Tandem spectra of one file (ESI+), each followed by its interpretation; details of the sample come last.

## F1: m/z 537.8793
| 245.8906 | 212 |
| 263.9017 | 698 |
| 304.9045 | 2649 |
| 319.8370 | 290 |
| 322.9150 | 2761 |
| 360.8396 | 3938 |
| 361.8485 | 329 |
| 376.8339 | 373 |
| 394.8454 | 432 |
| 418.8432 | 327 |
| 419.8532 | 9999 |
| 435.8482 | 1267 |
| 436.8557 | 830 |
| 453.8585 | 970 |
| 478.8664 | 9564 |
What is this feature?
Reads as inorganic or metal-containing ion. tR 32.6 min.

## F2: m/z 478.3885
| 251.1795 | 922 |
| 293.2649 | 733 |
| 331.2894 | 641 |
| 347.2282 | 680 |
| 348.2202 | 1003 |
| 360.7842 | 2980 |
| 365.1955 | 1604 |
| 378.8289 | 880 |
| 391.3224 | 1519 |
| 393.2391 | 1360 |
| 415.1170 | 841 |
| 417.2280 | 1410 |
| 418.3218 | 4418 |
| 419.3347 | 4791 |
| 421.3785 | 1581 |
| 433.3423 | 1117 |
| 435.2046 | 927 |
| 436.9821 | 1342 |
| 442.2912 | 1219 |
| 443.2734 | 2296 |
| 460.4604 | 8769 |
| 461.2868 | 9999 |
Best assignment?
Ion formula probably C29H52NO4+. This scan alone may not settle the call. tR 32.9 min.

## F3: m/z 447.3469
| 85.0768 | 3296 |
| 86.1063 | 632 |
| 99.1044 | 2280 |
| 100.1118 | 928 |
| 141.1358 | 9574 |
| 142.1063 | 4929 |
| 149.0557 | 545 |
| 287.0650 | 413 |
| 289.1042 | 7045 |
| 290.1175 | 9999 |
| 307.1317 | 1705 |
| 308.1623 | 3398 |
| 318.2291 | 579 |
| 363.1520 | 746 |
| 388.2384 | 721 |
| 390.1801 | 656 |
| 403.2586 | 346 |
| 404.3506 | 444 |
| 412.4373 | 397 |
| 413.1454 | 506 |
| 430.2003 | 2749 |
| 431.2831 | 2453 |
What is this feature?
Ion formula probably C28H47O4+. This scan alone may not settle the call. Some main peaks are unassigned, so the spectrum may be mixed. tR 32.9 min.

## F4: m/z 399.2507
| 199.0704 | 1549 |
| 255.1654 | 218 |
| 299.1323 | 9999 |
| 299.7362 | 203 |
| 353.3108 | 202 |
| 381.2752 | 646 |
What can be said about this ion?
Ion formula C18H40O7P+; adduct and structure open. This scan alone may not settle the call. Some main peaks are unassigned, so the spectrum may be mixed. tR 33.4 min.

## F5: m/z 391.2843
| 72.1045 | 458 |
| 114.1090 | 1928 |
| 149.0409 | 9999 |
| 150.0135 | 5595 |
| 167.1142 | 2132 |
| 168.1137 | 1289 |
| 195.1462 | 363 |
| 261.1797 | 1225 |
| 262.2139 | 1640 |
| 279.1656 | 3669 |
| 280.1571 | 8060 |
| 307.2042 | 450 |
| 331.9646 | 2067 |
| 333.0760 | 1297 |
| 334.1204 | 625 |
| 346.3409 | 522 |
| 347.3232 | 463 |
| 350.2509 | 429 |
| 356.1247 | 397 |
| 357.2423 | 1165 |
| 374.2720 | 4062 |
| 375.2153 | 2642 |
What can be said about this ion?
Ion formula probably C24H39O4+. Some main peaks are unassigned, so the spectrum may be mixed. tR 33.5 min.

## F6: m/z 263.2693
| 104.9921 | 711 |
| 132.1383 | 9999 | <C7H18NO+ loss of C7H17NO>
What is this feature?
Ion formula probably C14H35N2O2+. tR 33.5 min.

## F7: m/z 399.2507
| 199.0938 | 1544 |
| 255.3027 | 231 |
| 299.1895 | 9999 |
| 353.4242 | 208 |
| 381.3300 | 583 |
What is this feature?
Ion formula C18H40O7P+; adduct and structure open. This scan alone may not settle the call. Some main peaks are unassigned, so the spectrum may be mixed. tR 32.7 min.

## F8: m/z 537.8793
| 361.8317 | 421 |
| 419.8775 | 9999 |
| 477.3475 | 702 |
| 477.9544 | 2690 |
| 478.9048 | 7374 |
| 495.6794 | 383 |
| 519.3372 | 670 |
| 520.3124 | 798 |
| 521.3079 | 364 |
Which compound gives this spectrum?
Reads as inorganic or metal-containing ion. tR 33.3 min.

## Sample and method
Organism: Homo sapiens
Instrument: LTQ Velos ETD
Study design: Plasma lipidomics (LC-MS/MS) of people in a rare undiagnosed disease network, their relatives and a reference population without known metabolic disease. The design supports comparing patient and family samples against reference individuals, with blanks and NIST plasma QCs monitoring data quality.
Method: LC-MS/MS lipidomics positive mode
Material: blood plasma
Clinical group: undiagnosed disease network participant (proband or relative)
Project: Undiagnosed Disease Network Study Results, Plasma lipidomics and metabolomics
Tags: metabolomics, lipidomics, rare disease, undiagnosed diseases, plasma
